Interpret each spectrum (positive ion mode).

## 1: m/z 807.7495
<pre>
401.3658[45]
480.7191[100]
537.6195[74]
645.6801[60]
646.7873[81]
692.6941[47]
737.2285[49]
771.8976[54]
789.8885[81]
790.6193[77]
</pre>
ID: Tentative composition C50H99N2O5+. Another ion of the same compound would help confirm this. Retention time: 68.1 min.

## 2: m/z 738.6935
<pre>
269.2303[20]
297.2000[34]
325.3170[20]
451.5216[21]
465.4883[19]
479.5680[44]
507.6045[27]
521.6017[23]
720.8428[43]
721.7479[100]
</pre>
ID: Tentative composition C46H92NO5+. This scan alone may not settle the call. Some main peaks are unassigned, so the spectrum may be mixed. Retention time: 68.0 min.

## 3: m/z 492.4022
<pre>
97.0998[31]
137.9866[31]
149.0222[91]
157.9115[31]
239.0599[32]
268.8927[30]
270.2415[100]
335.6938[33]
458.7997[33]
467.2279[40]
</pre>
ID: Tentative composition C30H54NO4+. Retention time: 68.0 min.

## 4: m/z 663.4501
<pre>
439.2020[17] C26H32O4P+
495.2639[100] C30H40O4P+ (C12H24 lost)
551.3268[52] C34H48O4P+ (C8H16 lost)
607.3895[10] C38H56O4P+ (C4H8 lost)
</pre>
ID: Likely Tris(2,4-di-tert-butylphenyl)phosphate, CC(C)(C)c1ccc(OP(=O)(Oc2ccc(C(C)(C)C)cc2C(C)(C)C)Oc2ccc(C(C)(C)C)cc2C(C)(C)C)c(C(C)(C)C)c1 (C42H63O4P, [M+H]+). Likely class: Organic phosphoric acids and derivatives. Retention time: 67.9 min.
Candidates for C42H63O4P [M+H]+, with the chance of each: Tris(2,4-di-tert-butylphenyl)phosphate, CC(C)(C)c1ccc(OP(=O)(Oc2ccc(C(C)(C)C)cc2C(C)(C)C)Oc2ccc(C(C)(C)C)cc2C(C)(C)C)c(C(C)(C)C)c1: 0.80 | tris(3,5-ditert-butylphenyl) phosphate, CC(C)(C)c1cc(OP(=O)(Oc2cc(C(C)(C)C)cc(C(C)(C)C)c2)Oc2cc(C(C)(C)C)cc(C(C)(C)C)c2)cc(C(C)(C)C)c1: 0.04 | other: 0.16

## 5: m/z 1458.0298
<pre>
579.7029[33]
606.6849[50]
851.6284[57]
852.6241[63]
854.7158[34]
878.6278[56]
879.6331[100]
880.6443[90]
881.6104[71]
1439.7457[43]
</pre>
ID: Tentative composition C81H151O17P2+. Another ion of the same compound would help confirm this. Some main peaks are unassigned, so the spectrum may be mixed. Retention time: 68.1 min.

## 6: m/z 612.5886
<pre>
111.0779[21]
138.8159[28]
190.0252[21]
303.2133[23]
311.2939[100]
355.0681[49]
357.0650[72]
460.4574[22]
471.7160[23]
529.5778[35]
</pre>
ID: Likely formula C38H74O4 ([M+NH4]+, ion C38H78NO4+). Retention time: 68.1 min.

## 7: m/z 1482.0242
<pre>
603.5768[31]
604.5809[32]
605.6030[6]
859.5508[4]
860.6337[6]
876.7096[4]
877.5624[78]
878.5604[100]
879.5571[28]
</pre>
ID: Tentative composition C81H150NaO17P2+. What was isolated is the M+2 isotope of that ion. Retention time: 67.8 min.

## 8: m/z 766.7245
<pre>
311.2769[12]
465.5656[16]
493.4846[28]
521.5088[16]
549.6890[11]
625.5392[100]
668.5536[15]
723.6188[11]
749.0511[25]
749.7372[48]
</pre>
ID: Tentative composition C48H96NO5+. Some main peaks are unassigned, so the spectrum may be mixed. Retention time: 68.0 min.

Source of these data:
Sample origin: Mus musculus
Acquired on: LTQ Orbitrap Velos
Material: brain cortex
Time: 2 days
Treatment: West Nile virus E218A mutant
Extract: MPLEx chloroform/methanol, lipid phase
Strain: C57BL/6J
Method: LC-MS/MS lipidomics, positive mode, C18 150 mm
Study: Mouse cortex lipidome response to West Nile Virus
